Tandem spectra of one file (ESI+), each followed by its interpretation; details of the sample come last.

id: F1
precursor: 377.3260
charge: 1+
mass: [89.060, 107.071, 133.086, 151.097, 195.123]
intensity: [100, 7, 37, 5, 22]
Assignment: Fragment formulas: 195.123 C8H19O5+, 151.097 C6H15O4+, 107.071 C4H11O3+. [M+H]+ of C21H44O5; a weak lead is 2-[2-[2-(2-tridecoxyethoxy)ethoxy]ethoxy]ethanol, CCCCCCCCCCCCCOCCOCCOCCOCCO or something close to it. (p = 0.57). Eluted at 640 s.
Chance of each structure for C21H44O5 [M+H]+: 2-[2-[2-(2-tridecoxyethoxy)ethoxy]ethoxy]ethanol, CCCCCCCCCCCCCOCCOCCOCCOCCO 57%; something else 43%

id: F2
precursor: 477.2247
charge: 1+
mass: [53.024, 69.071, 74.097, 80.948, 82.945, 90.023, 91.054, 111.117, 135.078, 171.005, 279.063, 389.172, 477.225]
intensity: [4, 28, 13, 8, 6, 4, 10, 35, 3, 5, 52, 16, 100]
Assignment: Fragments: 389.172 C23H26NaO4+, 279.063 C15H12NaO4+, 111.117 C8H15+, 69.071 C5H9+. [M+Na]+ of C27H34O6; a weak lead is CC(C)C(=O)OCC(C)(C)C(OC(=O)c1ccccc1C(=O)OCc1ccccc1)C(C)C or something close to it. Class: Benzene and substituted derivatives. (p = 0.52). Eluted at 644 s.
Chance of each structure for C27H34O6 [M+Na]+: CC(C)C(=O)OCC(C)(C)C(OC(=O)c1ccccc1C(=O)OCc1ccccc1)C(C)C 52%; CCCC(=O)OCC(C)(C)C(OC(=O)c1ccccc1C(=O)OCc1ccccc1)C(C)C 6%; something else 42%

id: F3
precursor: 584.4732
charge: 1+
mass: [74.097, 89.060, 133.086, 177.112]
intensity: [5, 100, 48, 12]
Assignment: [M+NH4]+ of C30H62O9; a weak lead is CCCCCCCCCCCCCCOCCOCCOCCOCCOCCOCCOCCOCCO or something close to it. (p = 0.60). Eluted at 648 s.
Chance of each structure for C30H62O9 [M+NH4]+: CCCCCCCCCCCCCCOCCOCCOCCOCCOCCOCCOCCOCCO 60%; something else 40%

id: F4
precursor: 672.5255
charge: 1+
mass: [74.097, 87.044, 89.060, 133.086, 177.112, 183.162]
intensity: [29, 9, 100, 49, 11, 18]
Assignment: Assigned ions: 177.112 C8H17O4+, 133.086 C6H13O3+, 89.060 C4H9O2+, 87.044 C4H7O2+. Ion formula probably C34H74NO11+. (p = 0.87). Eluted at 648 s.

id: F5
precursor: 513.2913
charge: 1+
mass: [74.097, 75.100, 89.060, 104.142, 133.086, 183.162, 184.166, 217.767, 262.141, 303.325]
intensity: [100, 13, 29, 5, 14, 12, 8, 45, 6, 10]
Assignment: Fragments with one fitting formula: 133.086 C6H13O3+, 89.060 C4H9O2+, 74.097 C4H12N+. Possible markers: 89.060 (polyethylene glycol unit). Eluted at 649 s.

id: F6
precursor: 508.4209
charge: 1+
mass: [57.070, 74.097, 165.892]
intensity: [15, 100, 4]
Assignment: Ion formula probably C27H58NO7+. Another ion of the same compound would help confirm this. (p = 0.68). Eluted at 648 s.

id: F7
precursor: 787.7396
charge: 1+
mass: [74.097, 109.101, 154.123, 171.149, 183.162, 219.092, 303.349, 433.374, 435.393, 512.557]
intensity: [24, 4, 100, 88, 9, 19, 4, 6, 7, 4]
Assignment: Fragments with one fitting formula: 171.149 C9H19N2O+, 154.123 C9H16NO+. Eluted at 641 s.

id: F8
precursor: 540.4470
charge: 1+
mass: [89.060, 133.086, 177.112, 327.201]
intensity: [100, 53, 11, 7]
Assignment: [M+NH4]+ of C28H58O8; a weak lead is CCCCCCCCCCCCCCOCCOCCOCCOCCOCCOCCOCCO or something close to it. (p = 0.60). Eluted at 649 s.
Chance of each structure for C28H58O8 [M+NH4]+: CCCCCCCCCCCCCCOCCOCCOCCOCCOCCOCCOCCO 60%; something else 40%

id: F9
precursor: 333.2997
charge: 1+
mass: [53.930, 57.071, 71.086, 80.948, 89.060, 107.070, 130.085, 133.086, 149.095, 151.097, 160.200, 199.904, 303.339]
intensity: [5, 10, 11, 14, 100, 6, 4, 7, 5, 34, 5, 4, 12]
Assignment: [M+H]+ of C19H40O4; a weak lead is 2-[2-(2-tridecoxyethoxy)ethoxy]ethanol, CCCCCCCCCCCCCOCCOCCOCCO or something close to it. (p = 0.67). Eluted at 641 s.
Chance of each structure for C19H40O4 [M+H]+: 2-[2-(2-tridecoxyethoxy)ethoxy]ethanol, CCCCCCCCCCCCCOCCOCCOCCO 67%; something else 33%

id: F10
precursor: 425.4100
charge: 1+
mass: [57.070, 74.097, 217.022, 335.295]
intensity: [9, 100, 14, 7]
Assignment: Candidate ion formulas, none certain: C26H53N2O2+ (52% of fragment height). Top candidate: [M+H]+ of C26H52N2O2. Under C26H53N2O2+: peaks explained: 74.097 C4H12N+, 57.070 C4H9+. Eluted at 642 s.

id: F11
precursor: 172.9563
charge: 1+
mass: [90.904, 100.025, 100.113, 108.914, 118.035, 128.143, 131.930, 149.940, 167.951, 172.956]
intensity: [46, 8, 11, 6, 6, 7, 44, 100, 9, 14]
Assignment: Reads as inorganic or metal-containing ion. (p = 0.80). Eluted at 646 s.

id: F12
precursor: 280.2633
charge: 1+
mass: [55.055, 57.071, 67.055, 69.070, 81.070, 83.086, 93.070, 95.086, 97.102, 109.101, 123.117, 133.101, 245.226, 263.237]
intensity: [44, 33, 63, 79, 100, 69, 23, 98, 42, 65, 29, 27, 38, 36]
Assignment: Mass differences fit NH3 to 263.237, H2O + NH3 to 245.226. Tentatively the lipid FA 18:2 amide (C18H33NO, [M+H]+). (p = 0.66). Eluted at 648 s.

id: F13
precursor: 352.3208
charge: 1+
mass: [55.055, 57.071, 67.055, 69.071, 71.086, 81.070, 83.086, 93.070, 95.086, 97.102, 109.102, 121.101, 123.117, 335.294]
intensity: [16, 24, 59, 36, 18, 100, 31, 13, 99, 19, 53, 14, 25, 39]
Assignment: Mass differences fit NH3 to 335.294. Main product ions: 95.086 C7H11+, 81.070 C6H9+. Tentatively the lipid FA 22:3 (C22H38O2, [M+NH4]+). (p = 0.50). Eluted at 641 s.

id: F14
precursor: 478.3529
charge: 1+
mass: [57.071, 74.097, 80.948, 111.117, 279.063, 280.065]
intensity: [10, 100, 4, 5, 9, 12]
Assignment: Fragments with one fitting formula: 74.097 C4H12N+. Candidate ion formulas, none certain: C28H48NO5+ (45% of fragment height). Top candidate: [M+H]+ of C28H47NO5. Eluted at 642 s.

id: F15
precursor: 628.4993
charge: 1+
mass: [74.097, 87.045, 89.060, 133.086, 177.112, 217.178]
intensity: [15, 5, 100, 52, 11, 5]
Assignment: Main product ions: 177.112 C8H17O4+, 133.086 C6H13O3+, 89.060 C4H9O2+, 87.045 C4H7O2+. [M+NH4]+ of C32H66O10; a weak lead is CCCCCCCCCCCCCCOCCOCCOCCOCCOCCOCCOCCOCCOCCO or something close to it. (p = 0.64). Eluted at 648 s.
Chance of each structure for C32H66O10 [M+NH4]+: CCCCCCCCCCCCCCOCCOCCOCCOCCOCCOCCOCCOCCOCCO 64%; something else 36%

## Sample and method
Source given for the study: environmental samples
Mass spectrometer: Q Exactive
Method: LC-MS/MS positive mode, Q Exactive
Setting: shipboard incubation experiment
Material: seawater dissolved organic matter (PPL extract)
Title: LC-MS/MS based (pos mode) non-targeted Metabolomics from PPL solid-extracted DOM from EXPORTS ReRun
Keywords: dom, EXPORTS, Marine Metabolomics
MassIVE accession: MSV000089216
